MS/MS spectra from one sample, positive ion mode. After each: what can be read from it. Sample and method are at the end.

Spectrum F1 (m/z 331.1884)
Intense: 331.1881 [C18H28NaO4+ (precursor)]. Moderate: 177.0888 [C9H14NaO2+]. Faint: 119.0855 [C9H11+] / 267.1378 / 267.1747 / 271.1342 / 285.1480 / 285.1844 / 313.1433 / 313.1798.
Result: Ion formula probably C18H28NaO4+. This scan alone may not settle the call. Observed at 7.9 min.

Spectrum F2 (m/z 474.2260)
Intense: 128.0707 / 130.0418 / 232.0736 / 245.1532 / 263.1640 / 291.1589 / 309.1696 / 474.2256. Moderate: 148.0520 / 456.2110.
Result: By mass alone: 128.0707 C6H10NO2+. Candidate ion formulas, none certain: C22H37NO8P+ (score 0.25, explains 95%). Observed at 8.0 min.

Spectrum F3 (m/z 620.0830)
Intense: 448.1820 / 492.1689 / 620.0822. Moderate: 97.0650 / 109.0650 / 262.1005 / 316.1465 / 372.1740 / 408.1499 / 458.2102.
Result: By mass alone: 109.0650 C7H9O+, 97.0650 C6H9O+. Observed at 8.0 min.

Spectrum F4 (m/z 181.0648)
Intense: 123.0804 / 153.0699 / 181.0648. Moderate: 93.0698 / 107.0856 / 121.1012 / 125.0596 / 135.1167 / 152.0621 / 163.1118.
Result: Ion formula probably C13H9O+. Observed at 8.0 min.

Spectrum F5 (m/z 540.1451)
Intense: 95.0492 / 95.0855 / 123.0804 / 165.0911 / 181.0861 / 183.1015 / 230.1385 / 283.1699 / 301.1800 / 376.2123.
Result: By mass alone: 95.0855 C7H11+, 95.0492 C6H7O+. Observed at 8.1 min.

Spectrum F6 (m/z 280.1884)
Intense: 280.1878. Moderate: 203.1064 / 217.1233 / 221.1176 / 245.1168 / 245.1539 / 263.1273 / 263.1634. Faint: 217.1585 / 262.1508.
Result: Composition C14H27NNaO3+; not identified further. Another ion of the same compound would help confirm this. Observed at 8.1 min.

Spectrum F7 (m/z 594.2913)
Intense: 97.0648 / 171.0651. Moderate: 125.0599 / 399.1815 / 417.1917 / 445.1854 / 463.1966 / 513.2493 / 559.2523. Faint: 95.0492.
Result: Candidate ion formulas, none certain: C30H44NO11+ (score 0.81, explains 90%). Under C30H44NO11+: peaks explained: 559.2523 C30H39O10+, 513.2493 C29H37O8+, 463.1966 C24H31O9+, 445.1854 C24H29O8+, 417.1917 C23H29O7+, 399.1815 C23H27O6+, 171.0651 C8H11O4+, 125.0599 C7H9O2+, 97.0648 C6H9O+, 95.0492 C6H7O+. Observed at 8.1 min.

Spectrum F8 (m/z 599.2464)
Intense: 503.1887 [C24H32NaO10+ (C6H8O lost)] / 599.2440 [C30H40NaO11+ (precursor)]. Moderate: 413.1948 / 457.1797 / 459.1985 [C23H32NaO8+] / 553.2381. Faint: 123.0417 [C5H8NaO2+] / 209.0770 / 211.1113 [C15H15O+] / 337.1247.
Result: Ion formula probably C30H40NaO11+. Observed at 8.2 min.

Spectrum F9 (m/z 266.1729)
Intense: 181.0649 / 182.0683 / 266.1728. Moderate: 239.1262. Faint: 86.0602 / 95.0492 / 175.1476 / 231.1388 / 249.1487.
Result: Composition C13H25NNaO3+; not identified further. Another ion of the same compound would help confirm this. Observed at 8.3 min.

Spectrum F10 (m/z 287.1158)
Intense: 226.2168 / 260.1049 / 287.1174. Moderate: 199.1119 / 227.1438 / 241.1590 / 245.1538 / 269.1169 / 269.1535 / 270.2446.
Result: Ion formula probably C17H16N2NaO+. Another ion of the same compound would help confirm this. Observed at 8.4 min.

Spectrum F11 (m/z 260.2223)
Intense: 88.0758 [C4H10NO+] / 106.0864 [C4H12NO2+] / 199.1691 [C12H23O2+ (C2H7NO lost)]. Moderate: 95.0856 [C7H11+] / 97.0647 [C6H9O+] / 109.1014 [C8H13+] / 123.0807 / 137.0962 [C9H13O+] / 165.0913 / 193.1222.
Result: Ion C14H30NO3+, likely [M+H]+ of C14H29NO3; structure open. Observed at 8.4 min.
Structure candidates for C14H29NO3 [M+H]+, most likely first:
- N,N-bis(2-hydroxyethyl)decanamide, CCCCCCCCCC(=O)N(CCO)CCO, p=0.38
- none of these, p=0.62

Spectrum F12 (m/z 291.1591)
Intense: 273.1847 / 291.1578 [C17H23O4+ (precursor)]. Moderate: 119.0856 [C9H11+] / 137.0600 [C8H9O2+] / 145.1013 [C11H13+] / 171.1175 [C13H15+] / 191.1068 [C12H15O2+] / 231.1386 [C15H19O2+ (C2H4O2 lost)] / 245.1537 [C16H21O2+ (CH2O2 lost)] / 273.1484 [C17H21O3+ (H2O lost)].
Result: Composition C17H23O4+; not identified further. Observed at 8.4 min.

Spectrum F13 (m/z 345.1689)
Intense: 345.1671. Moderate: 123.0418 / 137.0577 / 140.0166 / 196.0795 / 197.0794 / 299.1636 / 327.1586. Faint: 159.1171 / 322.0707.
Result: Precursor loses H2O to 327.1586, CH2O2 to 299.1636. By mass alone: 159.1171 C12H15+. Observed at 8.4 min.

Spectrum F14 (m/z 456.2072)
Intense: 388.2042 [C23H31ClNO2+ (CH5ClO lost)] / 424.1807 [C23H32Cl2NO2+ (CH4O lost)] / 456.2055 [C24H36Cl2NO3+ (precursor)]. Moderate: 93.0701 [C7H9+] / 117.0700 [C9H9+] / 119.0856 [C9H11+] / 136.1122 [C9H14N+] / 153.0467 [C9H10Cl+] / 157.1013 [C12H13+] / 352.2280.
Result: Ion formula probably C24H36Cl2NO3+. Observed at 8.4 min.

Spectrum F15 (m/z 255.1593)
Intense: 195.1381 [C12H19O2+ (C2H4O2 lost)]. Moderate: 109.1013 [C8H13+] / 139.0754 [C8H11O2+] / 141.0005 / 149.1326 [C11H17+] / 151.1482 [C11H19+] / 158.0272 / 167.1432 [C11H19O+ (C3H4O3 lost)] / 214.0898 / 255.1593 [C14H23O4+ (precursor)].
Result: Ion C14H23O4+, likely [M+H]+ of C14H22O4; structure open. Observed at 8.4 min.

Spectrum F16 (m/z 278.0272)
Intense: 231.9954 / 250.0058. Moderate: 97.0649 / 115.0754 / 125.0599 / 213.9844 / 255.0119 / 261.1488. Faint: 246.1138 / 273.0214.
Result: Not annotated. Observed at 8.4 min.

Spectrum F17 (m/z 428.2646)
Intense: 165.0912 [C10H13O2+] / 197.1171 [C11H17O3+]. Moderate: 83.0493 [C5H7O+] / 95.0492 [C6H7O+] / 95.0856 [C7H11+] / 107.0857 [C8H11+] / 109.0649 [C7H9O+] / 123.0805 / 139.1119 [C9H15O+] / 157.0863 [C8H13O3+].
Result: Ion C22H38NO7+, likely [M+H]+ of C22H37NO7; structure open. Observed at 8.5 min.

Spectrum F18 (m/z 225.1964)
Intense: 100.1122 [C6H14N+] / 225.1964 [C13H25N2O+ (precursor)]. Moderate: 83.0858 [C6H11+] / 143.1179 [C7H15N2O+ (C6H10 lost)] / 207.1379. Faint: 95.0855 [C7H11+] / 109.1012 [C8H13+] / 123.0808 / 165.0909 / 165.1279 [C11H17O+ (C2H8N2 lost)].
Result: Tentatively Dicyclohexylurea, O=C(NC1CCCCC1)NC1CCCCC1 (C13H24N2O, [M+H]+). Observed at 8.5 min.
Structure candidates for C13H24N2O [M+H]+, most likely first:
- Dicyclohexylurea, O=C(NC1CCCCC1)NC1CCCCC1, p=0.69
- none of these, p=0.31

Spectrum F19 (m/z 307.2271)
Intense: 95.0856 [C7H11+] / 105.0699 [C8H9+] / 107.0856 [C8H11+] / 145.1014 [C11H13+] / 159.1172 [C12H15+] / 173.1328 [C13H17+] / 271.1728 / 271.2036 / 289.1796 / 289.2194.
Result: Composition C19H31O3+; not identified further. Observed at 8.5 min.

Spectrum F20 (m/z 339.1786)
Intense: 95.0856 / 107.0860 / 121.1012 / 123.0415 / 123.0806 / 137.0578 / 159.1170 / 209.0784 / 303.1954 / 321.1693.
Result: By mass alone: 159.1170 C12H15+, 121.1012 C9H13+, 107.0860 C8H11+, 95.0856 C7H11+. Observed at 8.6 min.

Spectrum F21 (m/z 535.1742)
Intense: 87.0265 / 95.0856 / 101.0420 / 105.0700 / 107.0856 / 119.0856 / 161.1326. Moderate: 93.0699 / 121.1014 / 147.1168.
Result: By mass alone: 161.1326 C12H17+, 147.1168 C11H15+, 121.1014 C9H13+, 119.0856 C9H11+, 107.0856 C8H11+, 105.0700 C8H9+, 95.0856 C7H11+, 93.0699 C7H9+. Candidate ion formulas, none certain: C25H31N2O9S+ (score 0.26, explains 100%). Observed at 8.6 min.

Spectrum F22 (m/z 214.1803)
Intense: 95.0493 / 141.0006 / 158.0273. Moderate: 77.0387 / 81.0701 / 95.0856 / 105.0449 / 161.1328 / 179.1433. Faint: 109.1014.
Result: Composition C12H24NO2+; not identified further. Some main peaks are unassigned, so the spectrum may be mixed. Observed at 8.6 min.

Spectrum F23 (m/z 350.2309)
Intense: 350.2320 [C18H33NNaO4+ (precursor)]. Moderate: 113.0596 [C6H9O2+] / 193.0862 / 208.1315 [C10H19NNaO2+] / 222.1104 [C10H17NNaO3+] / 287.1646 / 315.1598 / 315.1967 / 333.1704 / 333.2074.
Result: Ion formula probably C18H33NNaO4+. Another ion of the same compound would help confirm this. Observed at 8.6 min.

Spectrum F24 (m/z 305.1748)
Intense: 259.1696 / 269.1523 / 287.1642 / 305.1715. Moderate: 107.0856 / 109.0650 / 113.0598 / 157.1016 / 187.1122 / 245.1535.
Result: Precursor loses H2O to 287.1642, CH2O2 to 259.1696, C2H4O2 to 245.1535. By mass alone: 157.1016 C12H13+, 113.0598 C6H9O2+, 109.0650 C7H9O+, 107.0856 C8H11+. Observed at 8.6 min.

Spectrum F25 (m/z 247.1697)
Intense: 105.0701 [C8H9+] / 109.0649 [C7H9O+] / 124.0870 / 145.1013 [C11H13+] / 159.1170 [C12H15+ (C4H8O2 lost)] / 187.1481 [C14H19+ (C2H4O2 lost)] / 205.1590 [C14H21O+ (C2H2O lost)] / 229.1230 / 229.1587 [C16H21O+ (H2O lost)] / 247.1694 [C16H23O2+ (precursor)].
Result: Composition C16H23O2+; not identified further. Observed at 8.6 min.

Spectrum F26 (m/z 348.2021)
Intense: 113.0598 [C6H9O2+]. Moderate: 97.0650 [C6H9O+] / 169.0863 [C9H13O3+] / 206.0790 / 285.1855 / 313.1805 / 331.1910. Faint: 99.0442 [C5H7O2+] / 109.1012 [C8H13+] / 253.1590.
Result: Ion formula probably C16H30NO7+. Observed at 8.6 min.
Structure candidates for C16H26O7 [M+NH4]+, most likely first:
- Tetraethylene glycol dimethacrylate, C=C(C)C(=O)OCCOCCOCCOCCOC(=O)C(=C)C, p=0.38
- none of these, p=0.62

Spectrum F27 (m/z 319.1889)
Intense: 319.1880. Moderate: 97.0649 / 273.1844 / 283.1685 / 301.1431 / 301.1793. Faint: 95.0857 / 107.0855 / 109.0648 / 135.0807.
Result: Precursor loses H2O to 301.1793, 2 H2O to 283.1685, CH2O2 to 273.1844. By mass alone: 135.0807 C9H11O+, 109.0648 C7H9O+, 107.0855 C8H11+, 97.0649 C6H9O+, 95.0857 C7H11+. Observed at 8.7 min.

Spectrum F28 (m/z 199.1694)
Intense: 81.0702 [C6H9+] / 107.0857 [C8H11+ (C4H12O2 lost)] / 121.1013 [C9H13+ (C3H10O2 lost)] / 163.1483 [C12H19+ (2 H2O lost)] / 199.1694 [C12H23O2+ (precursor)]. Moderate: 93.0701 [C7H9+] / 95.0857 [C7H11+] / 123.0807 / 123.1170 [C9H15+ (C3H8O2 lost)] / 125.0027.
Result: Ion C12H23O2+, likely [M+H]+ of C12H22O2; structure open. Observed at 8.7 min.

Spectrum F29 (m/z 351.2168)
Intense: 95.0856 [C7H11+] / 109.1015 [C8H13+] / 123.0806 / 147.1169 [C11H15+] / 159.1173 [C12H15+] / 287.2005 [C19H27O2+ (CH2O2 + H2O lost)] / 293.1366 / 315.1961 [C20H27O3+ (2 H2O lost)] / 333.2064 [C20H29O4+ (H2O lost)] / 351.2163 [C20H31O5+ (precursor)].
Result: Ion C20H31O5+, likely [M+H]+ of C20H30O5; structure open. Observed at 8.8 min.

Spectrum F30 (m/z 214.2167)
Intense: 214.2167 [C13H28NO+ (precursor)]. Moderate: 81.0701 [C6H9+] / 83.0857 [C6H11+] / 95.0493 / 95.0856 [C7H11+] / 97.1013 [C7H13+] / 109.1013 [C8H13+] / 141.0005 / 158.0273. Faint: 196.2061 [C13H26N+ (H2O lost)].
Result: Ion C13H28NO+, likely [M+H]+ of C13H27NO; structure open. Observed at 8.8 min.

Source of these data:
Source given for the study: environmental samples
MS platform: Q Exactive
Study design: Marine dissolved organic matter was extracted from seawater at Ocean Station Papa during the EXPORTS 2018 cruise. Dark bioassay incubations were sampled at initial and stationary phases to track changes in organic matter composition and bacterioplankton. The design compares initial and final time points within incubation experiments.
Sample: material: seawater dissolved organic matter extract; extract: PPL solid-phase extraction, methanol eluate
Title: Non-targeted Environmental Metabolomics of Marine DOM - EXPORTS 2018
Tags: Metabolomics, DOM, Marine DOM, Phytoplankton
